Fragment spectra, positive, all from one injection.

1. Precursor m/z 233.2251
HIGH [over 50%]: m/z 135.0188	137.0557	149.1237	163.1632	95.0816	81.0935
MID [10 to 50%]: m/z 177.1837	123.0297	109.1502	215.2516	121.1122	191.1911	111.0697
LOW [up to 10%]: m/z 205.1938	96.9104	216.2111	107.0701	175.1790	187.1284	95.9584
Ion formula C17H29+; adduct and structure open. This scan alone may not settle the call. Some main peaks are unassigned, so the spectrum may be mixed. Observed at 18.7 min.

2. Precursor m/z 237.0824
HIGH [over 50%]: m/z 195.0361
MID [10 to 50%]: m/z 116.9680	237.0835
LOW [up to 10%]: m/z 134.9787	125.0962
Reads as calcium adduct ion (CaC8H21O3S+). Observed at 18.7 min.

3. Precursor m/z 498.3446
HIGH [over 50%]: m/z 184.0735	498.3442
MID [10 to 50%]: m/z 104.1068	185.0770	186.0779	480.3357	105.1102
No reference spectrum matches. Formula: undetermined. Mass differences fit H2O to 480.3357. Low-mass fragments fit 104.1068 C5H14NO+. Observed at 18.8 min.

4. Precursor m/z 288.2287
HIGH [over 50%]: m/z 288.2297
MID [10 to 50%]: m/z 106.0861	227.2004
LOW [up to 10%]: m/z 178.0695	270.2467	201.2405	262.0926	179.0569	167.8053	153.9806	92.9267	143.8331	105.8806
Ion formula probably C17H31NNaO+. Another ion of the same compound would help confirm this. Observed at 18.8 min.

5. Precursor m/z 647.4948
HIGH [over 50%]: m/z 350.2252 [C24H30O2+•]
MID [10 to 50%]: m/z 320.2493 [C24H32+•]	318.2240	233.0751 [C6H14N2NaO6+]	220.0838 [C11H12N2O3+•]	547.4933 [C32H67O6+ (C4HN2Na lost)]	250.1424	194.0257
LOW [up to 10%]: m/z 280.1499	352.2899	629.6428	491.3783	337.3496	476.4211	334.3877	379.4063	307.2814	319.3491	206.0504
C36H68N2NaO6+; most likely C36H68N2O6 as [M+Na]+. No structure assigned. This scan alone may not settle the call. Observed at 18.9 min.

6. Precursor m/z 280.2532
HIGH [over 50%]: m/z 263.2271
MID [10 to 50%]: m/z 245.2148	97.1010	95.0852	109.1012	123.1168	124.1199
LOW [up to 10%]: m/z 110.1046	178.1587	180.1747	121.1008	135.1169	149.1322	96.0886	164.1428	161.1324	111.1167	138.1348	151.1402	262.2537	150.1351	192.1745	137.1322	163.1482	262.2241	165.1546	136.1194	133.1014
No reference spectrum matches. Formula: undetermined. Mass differences fit NH3 to 263.2271. Observed at 18.9 min.

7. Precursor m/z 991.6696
HIGH [over 50%]: m/z 496.4124 [C26H59NO5P+]
MID [10 to 50%]: m/z 599.5099	478.4147
LOW [up to 10%]: m/z 510.4080	741.5437
Ion formula C48H101N2O14P2+; adduct and structure open. This scan alone may not settle the call. Observed at 19.0 min.

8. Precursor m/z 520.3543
HIGH [over 50%]: m/z 475.3343 [C29H48O3P+ (CH3NO lost)]
MID [10 to 50%]: m/z 419.2348 [C24H36O4P+ (C6H15N lost)]
LOW [up to 10%]: m/z 474.6516
Tentatively bis(2,4-ditert-butylphenyl) ethyl phosphate, CCOP(=O)(Oc1ccc(C(C)(C)C)cc1C(C)(C)C)Oc1ccc(C(C)(C)C)cc1C(C)(C)C (C30H47O4P, [M+NH4]+). This scan alone may not settle the call. Observed at 19.1 min.
Chance of each structure for C30H47O4P [M+NH4]+: bis(2,4-ditert-butylphenyl) ethyl phosphate, CCOP(=O)(Oc1ccc(C(C)(C)C)cc1C(C)(C)C)Oc1ccc(C(C)(C)C)cc1C(C)(C)C: 58%; other: 42%

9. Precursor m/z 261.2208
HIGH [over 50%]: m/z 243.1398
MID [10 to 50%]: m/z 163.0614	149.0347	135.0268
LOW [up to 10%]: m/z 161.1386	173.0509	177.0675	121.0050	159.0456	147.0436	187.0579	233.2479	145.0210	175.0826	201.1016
Ion formula probably C18H29O+. This scan alone may not settle the call. Some main peaks are unassigned, so the spectrum may be mixed. Observed at 19.2 min.

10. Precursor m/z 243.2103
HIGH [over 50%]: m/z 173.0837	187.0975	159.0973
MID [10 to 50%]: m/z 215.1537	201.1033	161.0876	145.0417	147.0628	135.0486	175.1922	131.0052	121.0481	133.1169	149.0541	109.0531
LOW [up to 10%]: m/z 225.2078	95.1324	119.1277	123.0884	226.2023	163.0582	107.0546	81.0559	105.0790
Ion formula C18H27+; adduct and structure open. This scan alone may not settle the call. Some main peaks are unassigned, so the spectrum may be mixed. Observed at 19.2 min.

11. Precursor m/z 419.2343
HIGH [over 50%]: m/z 307.1094 [C16H20O4P+ (C8H16 lost)]	251.0468 [C12H12O4P+ (C12H24 lost)]
MID [10 to 50%]: m/z 363.1716 [C20H28O4P+ (C4H8 lost)]	128.9535	123.0804 [C8H11O+]
LOW [up to 10%]: m/z 157.1333	140.1068	163.0155 [C5H8O4P+]	124.9989
C24H36O4P+; most likely C24H35O4P as [M+H]+. No structure assigned. Observed at 19.2 min.
Chance of each structure for C24H35O4P [M+H]+: CC(C)(C)c1ccc(OP(=O)(O)Oc2ccccc2C(C)(C)C)c(C(C)(C)C)c1: 8%; CCCCOP(=O)(Oc1ccc(C(C)(C)C)cc1)Oc1ccc(C(C)(C)C)cc1 (in silico): 3%; CC(C)(C)c1cc(C(C)(C)C)c(OP(=O)(O)Oc2ccccc2)c(C(C)(C)C)c1 (in silico): 3%; other: 86%

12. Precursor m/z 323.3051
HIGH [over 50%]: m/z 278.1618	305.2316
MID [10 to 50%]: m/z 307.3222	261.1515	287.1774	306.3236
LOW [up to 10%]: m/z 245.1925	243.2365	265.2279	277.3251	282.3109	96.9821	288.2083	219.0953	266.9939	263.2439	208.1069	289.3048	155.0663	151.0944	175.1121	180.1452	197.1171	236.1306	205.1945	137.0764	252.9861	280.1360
Ion formula probably C20H39N2O+. This scan alone may not settle the call. Some main peaks are unassigned, so the spectrum may be mixed. Observed at 19.3 min.

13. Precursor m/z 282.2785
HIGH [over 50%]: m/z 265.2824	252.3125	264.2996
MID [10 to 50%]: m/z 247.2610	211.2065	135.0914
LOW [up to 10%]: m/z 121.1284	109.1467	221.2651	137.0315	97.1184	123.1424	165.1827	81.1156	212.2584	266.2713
Ion formula C18H36NO+; adduct and structure open. This scan alone may not settle the call. Some main peaks are unassigned, so the spectrum may be mixed. Observed at 19.3 min.

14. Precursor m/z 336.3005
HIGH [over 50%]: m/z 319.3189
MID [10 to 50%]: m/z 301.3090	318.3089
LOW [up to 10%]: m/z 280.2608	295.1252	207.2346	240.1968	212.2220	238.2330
Ion formula probably C20H38N3O+. This scan alone may not settle the call. Some main peaks are unassigned, so the spectrum may be mixed. Observed at 19.4 min.

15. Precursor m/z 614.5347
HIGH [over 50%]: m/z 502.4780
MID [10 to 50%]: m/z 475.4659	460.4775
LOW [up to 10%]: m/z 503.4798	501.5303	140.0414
Ion formula probably C36H72NO6+. This scan alone may not settle the call. Observed at 19.5 min.

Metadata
Sample origin: Homo sapiens
MS platform: LTQ Orbitrap Velos
Treatment: MERS-CoV delta35 mutant infection
Method: lipidomics, positive mode
Material: Calu-3 2B4 cells
Time: 7 hours
Project: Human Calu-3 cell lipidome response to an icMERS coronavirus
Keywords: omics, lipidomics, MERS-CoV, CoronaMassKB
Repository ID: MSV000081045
